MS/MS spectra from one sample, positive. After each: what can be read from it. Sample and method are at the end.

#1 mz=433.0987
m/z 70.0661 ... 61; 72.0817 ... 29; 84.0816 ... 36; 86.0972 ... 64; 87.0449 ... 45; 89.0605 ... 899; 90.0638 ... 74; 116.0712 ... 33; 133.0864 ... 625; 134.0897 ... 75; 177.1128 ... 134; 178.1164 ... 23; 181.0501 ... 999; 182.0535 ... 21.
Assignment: By mass alone: 89.0605 C4H9O2+, 86.0972 C5H12N+, 70.0661 C4H8N+. Possible markers: 89.0605 (polyethylene glycol unit). Tentative formulas, best first: C14H23N2NaO10P+, score 0.15. Observed at 10.2 min.

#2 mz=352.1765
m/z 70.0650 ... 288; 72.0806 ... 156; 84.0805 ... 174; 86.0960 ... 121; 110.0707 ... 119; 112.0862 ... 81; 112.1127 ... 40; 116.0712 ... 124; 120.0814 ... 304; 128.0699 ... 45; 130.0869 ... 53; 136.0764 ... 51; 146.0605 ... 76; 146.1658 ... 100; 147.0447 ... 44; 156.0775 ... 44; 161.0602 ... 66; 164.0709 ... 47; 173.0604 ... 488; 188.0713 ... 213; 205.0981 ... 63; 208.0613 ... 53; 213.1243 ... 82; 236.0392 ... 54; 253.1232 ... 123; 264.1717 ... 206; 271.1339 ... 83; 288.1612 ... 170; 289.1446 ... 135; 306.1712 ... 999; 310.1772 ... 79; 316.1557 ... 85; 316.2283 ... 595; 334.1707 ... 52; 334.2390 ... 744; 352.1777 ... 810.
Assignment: Ion C18H26NO6+, likely [M+H]+ of C18H25NO6; structure open. Observed at 10.2 min.
Annotated peaks: 70.0650 C4H8N+; 72.0806 C4H10N+; 84.0805 C5H10N+; 86.0960 C5H12N+; 112.1127 C7H14N+; 116.0712 C5H10NO2+; 120.0814 C8H10N+; 130.0869 C6H12NO2+; 136.0764 C8H10NO+; 146.0605 C9H8NO+; 147.0447 C9H7O2+; 161.0602 C10H9O2+ (loss of C8H17NO4); 164.0709 C9H10NO2+ (loss of C9H16O4); 173.0604 C11H9O2+ (loss of C7H17NO4); 188.0713 C11H10NO2+ (loss of C7H16O4); 208.0613 C10H10NO4+ (loss of C8H16O2); 253.1232 C17H17O2+ (loss of CH9NO4); 271.1339 C17H19O3+ (loss of CH7NO3); 288.1612 C17H22NO3+ (loss of CH2O2 + H2O); 289.1446 C17H21O4+ (loss of CH5NO2); 306.1712 C17H24NO4+ (loss of CH2O2); 316.1557 C18H22NO4+ (loss of 2 H2O); 352.1777 C18H26NO6+ (precursor)

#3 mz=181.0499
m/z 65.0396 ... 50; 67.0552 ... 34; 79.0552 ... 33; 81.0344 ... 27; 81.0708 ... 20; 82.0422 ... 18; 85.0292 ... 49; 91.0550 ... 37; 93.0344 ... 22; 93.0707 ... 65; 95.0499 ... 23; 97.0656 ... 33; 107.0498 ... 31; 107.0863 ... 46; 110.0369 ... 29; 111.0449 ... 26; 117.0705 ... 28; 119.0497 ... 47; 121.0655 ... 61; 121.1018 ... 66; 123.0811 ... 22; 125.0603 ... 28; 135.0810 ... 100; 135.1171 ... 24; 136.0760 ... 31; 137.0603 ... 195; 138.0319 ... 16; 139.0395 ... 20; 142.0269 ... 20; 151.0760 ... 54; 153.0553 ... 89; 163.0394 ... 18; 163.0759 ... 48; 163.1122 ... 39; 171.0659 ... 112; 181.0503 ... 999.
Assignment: [M+H-H2O]+ of C9H10O5; a weak lead is Syringic acid, COc1cc(C(=O)O)cc(OC)c1O or something close to it. Observed at 10.2 min.
Chance of each structure for C9H10O5 [M+H-H2O]+: Syringic acid, COc1cc(C(=O)O)cc(OC)c1O, p=24%; 3-Hydroxy-4,5-dimethoxybenzoic acid, COc1cc(C(=O)O)cc(O)c1OC, p=4%; other, p=72%
Annotated peaks: 65.0396 C5H5+ (loss of C4H4O4); 67.0552 C5H7+ (loss of C4H2O4); 79.0552 C6H7+ (loss of C3H2O4); 81.0344 C5H5O+ (loss of C4H4O3); 81.0708 C6H9+ (loss of C3O4); 85.0292 C4H5O2+ (loss of C5H4O2); 91.0550 C7H7+ (loss of C2H2O4); 93.0344 C6H5O+ (loss of C3H4O3); 93.0707 C7H9+ (loss of C2O4); 95.0499 C6H7O+ (loss of C3H2O3); 97.0656 C6H9O+ (loss of C3O3); 107.0498 C7H7O+ (loss of C2H2O3); 110.0369 C6H6O2+•; 111.0449 C6H7O2+ (loss of C3H2O2); 119.0497 C8H7O+ (loss of CH2O3); 125.0603 C7H9O2+ (loss of C2O2); 137.0603 C8H9O2+ (loss of CO2); 139.0395 C7H7O3+ (loss of C2H2O); 142.0269 C6H6O4+•; 153.0553 C8H9O3+ (loss of CO); 163.0394 C9H7O3+ (loss of H2O); 181.0503 C9H9O4+ (precursor)

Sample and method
Organism or sample type: Mus musculus
MS platform: Q-Exactive
Study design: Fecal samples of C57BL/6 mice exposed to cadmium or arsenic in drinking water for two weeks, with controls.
Medium: drinking water
Method: nanoLC Q-Exactive positive DDA
Time: 2 weeks exposure
Material: feces
Strain: C57BL/6
Study: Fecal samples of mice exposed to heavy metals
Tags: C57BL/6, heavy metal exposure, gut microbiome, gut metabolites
